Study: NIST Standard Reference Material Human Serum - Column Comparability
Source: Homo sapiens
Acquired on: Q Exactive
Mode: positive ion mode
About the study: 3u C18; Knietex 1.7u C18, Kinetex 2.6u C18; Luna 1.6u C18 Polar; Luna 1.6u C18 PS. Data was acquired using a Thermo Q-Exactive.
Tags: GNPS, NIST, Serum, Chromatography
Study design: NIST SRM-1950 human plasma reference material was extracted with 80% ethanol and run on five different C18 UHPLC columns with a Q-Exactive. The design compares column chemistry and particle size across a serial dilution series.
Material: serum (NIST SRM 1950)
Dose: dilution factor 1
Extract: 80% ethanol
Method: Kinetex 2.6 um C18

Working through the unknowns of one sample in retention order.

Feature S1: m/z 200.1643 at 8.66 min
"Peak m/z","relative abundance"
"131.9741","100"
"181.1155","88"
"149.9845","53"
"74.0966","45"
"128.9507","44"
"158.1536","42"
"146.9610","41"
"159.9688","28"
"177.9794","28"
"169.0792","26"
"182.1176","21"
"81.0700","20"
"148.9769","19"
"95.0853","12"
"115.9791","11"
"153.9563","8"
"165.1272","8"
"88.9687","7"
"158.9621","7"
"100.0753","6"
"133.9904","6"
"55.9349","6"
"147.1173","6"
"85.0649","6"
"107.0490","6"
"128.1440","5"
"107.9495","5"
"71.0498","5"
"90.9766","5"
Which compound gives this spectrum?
Likely formula C11H21NO2 ([M+H]+, ion C11H22NO2+). Some main peaks are unassigned, so the spectrum may be mixed.

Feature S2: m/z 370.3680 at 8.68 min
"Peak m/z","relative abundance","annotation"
"311.2937","100","C20H39O2+"
"370.3693","23","precursor"
"312.2967","14",""
"86.0604","11","C4H8NO+"
"103.0866","5",""
"293.2287","4",""
"90.9770","3",""
What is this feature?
[M]+ of C23H48NO2; probably Choline stearate, CCCCCCCCCCCCCCCCCC(=O)OCC[N+](C)(C)C or a near isomer.
Possible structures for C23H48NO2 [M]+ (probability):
  Choline stearate, CCCCCCCCCCCCCCCCCC(=O)OCC[N+](C)(C)C, p=0.76
  something else, p=0.24

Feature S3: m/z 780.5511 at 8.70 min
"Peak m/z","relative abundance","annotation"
"146.9818","100",""
"184.0733","98","C5H15NO4P+"
"86.0965","56","C5H12N+"
"597.4851","21",""
"81.0699","10","C6H9+"
"95.0856","8","C7H11+"
"721.4816","7","C41H70O8P+"
"67.0546","6","C5H7+"
"57.0704","6","C4H9+"
"575.5024","6","C37H67O4+"
"124.9998","6","C2H6O4P+"
"780.5524","5","precursor"
"109.1010","5","C8H13+"
"69.0702","4","C5H9+"
"83.0857","4","C6H11+"
"71.0859","4",""
"85.1013","4",""
Annotation?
Best ion formula, uncertain: C44H79NO8P+. Likely class: Glycerophospholipids.

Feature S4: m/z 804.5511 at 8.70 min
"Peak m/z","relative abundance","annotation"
"146.9817","100","C2H5NaO4P+"
"184.0733","87",""
"86.0965","79","C5H12N+"
"621.4861","34",""
"745.4763","10","C41H71NaO8P+"
"67.0546","5","C5H7+"
"264.2685","5","C18H34N+"
"81.0699","4","C6H9+"
"119.0856","4","C9H11+"
"95.0857","4","C7H11+"
"109.1015","4",""
"71.0735","4",""
"313.2732","4",""
"804.5476","4","precursor"
"622.4874","4",""
"79.0544","4",""
"57.0703","4",""
"71.0858","4",""
"124.9998","3",""
"105.0699","3",""
"91.9290","3",""
What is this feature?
Likely formula C44H80NO8P ([M+Na]+, ion C44H80NNaO8P+). Likely class: Glycerophospholipids.

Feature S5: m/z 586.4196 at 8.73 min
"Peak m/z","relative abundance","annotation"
"104.1069","100","C5H14NO+"
"527.3489","49","C27H53NaO6P+"
"86.0964","19","C5H12N+"
"586.4172","12","precursor"
"146.9812","6","C2H5NaO4P+"
Annotation?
Likely the lipid LPC O-22:1 (C30H62NO6P, [M+Na]+).

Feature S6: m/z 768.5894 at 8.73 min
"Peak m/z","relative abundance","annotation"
"146.9820","100","C2H5NaO4P+"
"86.0966","88","C5H12N+"
"184.0732","80",""
"57.0703","38","C4H9+"
"709.5087","32",""
"71.0858","30","C5H11+"
"69.0702","24","C5H9+"
"97.1011","23","C7H13+"
"83.0855","20","C6H11+"
"85.1013","14","C6H13+"
"91.9279","8",""
"81.0701","8","C6H9+"
"517.3883","8",""
"57.0340","8","C3H5O+"
"502.2550","7",""
"528.2955","7",""
"585.5198","7","C37H70NaO3+"
"531.6609","7",""
"111.9783","6",""
"280.0632","6",""
"456.3026","6",""
"358.4307","6",""
"195.0452","5",""
"55.0548","5","C4H7+"
"265.1373","5",""
"80.0586","5",""
"50.0362","5",""
Identity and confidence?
Best ion formula, uncertain: C42H84NNaO7P+. Likely class: Glycerophospholipids.

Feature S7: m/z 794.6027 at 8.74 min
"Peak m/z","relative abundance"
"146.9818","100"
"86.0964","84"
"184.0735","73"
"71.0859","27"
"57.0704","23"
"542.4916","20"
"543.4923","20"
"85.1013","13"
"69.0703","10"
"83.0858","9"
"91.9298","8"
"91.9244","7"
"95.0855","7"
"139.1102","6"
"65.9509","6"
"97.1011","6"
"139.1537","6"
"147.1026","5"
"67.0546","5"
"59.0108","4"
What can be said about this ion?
Fragments with one fitting formula: 97.1011 C7H13+, 95.0855 C7H11+, 86.0964 C5H12N+, 85.1013 C6H13+, 83.0858 C6H11+, 71.0859 C5H11+, 69.0703 C5H9+, 67.0546 C5H7+, 57.0704 C4H9+. Formula: undetermined. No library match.

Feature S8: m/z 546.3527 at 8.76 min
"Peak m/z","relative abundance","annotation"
"104.1068","100","C5H14NO+"
"487.2768","40",""
"86.0965","22","C5H12N+"
"146.9819","16","C2H5NaO4P+"
"546.3499","13","precursor"
"184.0728","6",""
"238.0008","4",""
"341.3037","4","C21H41O3+"
"409.4200","4",""
"152.0859","4",""
"105.1099","3",""
"104.0740","3",""
Annotation?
Likely formula C26H54NO7P ([M+Na]+, ion C26H54NNaO7P+). Likely class: Glycerophospholipids.

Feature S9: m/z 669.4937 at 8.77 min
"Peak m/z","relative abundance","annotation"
"486.4268","100","C30H57NNaO2+"
"86.0964","82","C5H12N+"
"146.9818","60","C2H5NaO4P+"
"610.4211","50","C32H62NNaO6P+"
"487.4326","12",""
"611.4207","7",""
"669.4896","7","precursor"
"446.4357","7","C30H56NO+"
"622.1295","6",""
"374.9168","6",""
"408.4513","5",""
"52.0532","4",""
Best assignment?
Best ion formula, uncertain: C35H71N2NaO6P+. Likely class: Sphingolipids.

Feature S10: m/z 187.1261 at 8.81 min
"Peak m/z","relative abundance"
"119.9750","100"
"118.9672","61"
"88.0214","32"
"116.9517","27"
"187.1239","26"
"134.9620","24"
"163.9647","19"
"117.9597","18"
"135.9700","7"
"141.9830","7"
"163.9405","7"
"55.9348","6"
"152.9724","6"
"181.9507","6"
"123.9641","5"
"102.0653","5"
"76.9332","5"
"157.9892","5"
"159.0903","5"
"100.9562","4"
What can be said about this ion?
Likely inorganic or metal-containing ion. This scan alone may not settle the call.

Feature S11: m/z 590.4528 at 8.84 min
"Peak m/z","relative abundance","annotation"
"104.1068","100","C5H14NO+"
"184.0732","19","C5H15NO4P+"
"590.4542","15","precursor"
"60.0811","5","C3H10N+"
"462.7517","5",""
Identity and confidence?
Likely the lipid LPC O-24:2 (C32H64NO6P, [M+H]+).

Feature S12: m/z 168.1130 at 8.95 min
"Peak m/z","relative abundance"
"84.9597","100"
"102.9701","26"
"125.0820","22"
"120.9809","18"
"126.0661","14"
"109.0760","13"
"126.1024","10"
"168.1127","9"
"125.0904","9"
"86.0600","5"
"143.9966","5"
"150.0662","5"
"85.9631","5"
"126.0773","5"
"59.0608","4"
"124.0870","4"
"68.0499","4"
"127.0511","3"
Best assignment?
Composition C8H14N3O+; not identified further. Another ion of the same compound would help confirm this. Some main peaks are unassigned, so the spectrum may be mixed.

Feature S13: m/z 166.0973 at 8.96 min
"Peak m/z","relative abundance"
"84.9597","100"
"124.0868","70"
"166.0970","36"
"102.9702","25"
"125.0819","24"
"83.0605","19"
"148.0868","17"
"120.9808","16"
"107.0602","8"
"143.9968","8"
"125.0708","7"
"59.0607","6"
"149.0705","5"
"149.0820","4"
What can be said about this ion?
Best ion formula, uncertain: C8H12N3O+. Some main peaks are unassigned, so the spectrum may be mixed.

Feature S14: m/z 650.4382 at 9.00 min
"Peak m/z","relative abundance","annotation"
"184.0732","100","C5H15NO4P+"
"121.0647","21","C8H9O+"
"125.0000","15","C2H6O4P+"
"395.1467","14","C16H28O9P+"
"521.2860","7","C25H46O9P+"
"169.0264","7","C4H10O5P+"
"91.9262","6",""
"86.0966","5","C5H12N+"
"209.1176","4","C12H17O3+"
"185.0763","4",""
"165.0923","4",""
Which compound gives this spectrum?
Likely formula C33H64NO9P ([M+H]+, ion C33H65NO9P+). Likely class: Glycerophospholipids.

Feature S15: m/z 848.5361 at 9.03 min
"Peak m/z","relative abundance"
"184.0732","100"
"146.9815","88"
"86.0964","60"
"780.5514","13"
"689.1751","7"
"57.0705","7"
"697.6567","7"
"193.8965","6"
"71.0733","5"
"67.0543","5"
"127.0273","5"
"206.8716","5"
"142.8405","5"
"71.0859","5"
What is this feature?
Fragments with one fitting formula: 86.0964 C5H12N+, 71.0859 C5H11+, 67.0543 C5H7+, 57.0705 C4H9+. Formula: undetermined. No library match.

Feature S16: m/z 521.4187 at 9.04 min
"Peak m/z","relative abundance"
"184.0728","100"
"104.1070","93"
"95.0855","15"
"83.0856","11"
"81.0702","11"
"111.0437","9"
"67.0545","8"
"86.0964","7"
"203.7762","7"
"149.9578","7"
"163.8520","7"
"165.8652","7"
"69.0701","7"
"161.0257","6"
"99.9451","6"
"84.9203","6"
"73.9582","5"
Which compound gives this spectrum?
Fragments with one fitting formula: 111.0437 C6H7O2+, 104.1070 C5H14NO+, 95.0855 C7H11+, 86.0964 C5H12N+, 83.0856 C6H11+, 81.0702 C6H9+, 69.0701 C5H9+, 67.0545 C5H7+. Often a marker: 104.1070 (choline); isomers are possible. Formula: undetermined. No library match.
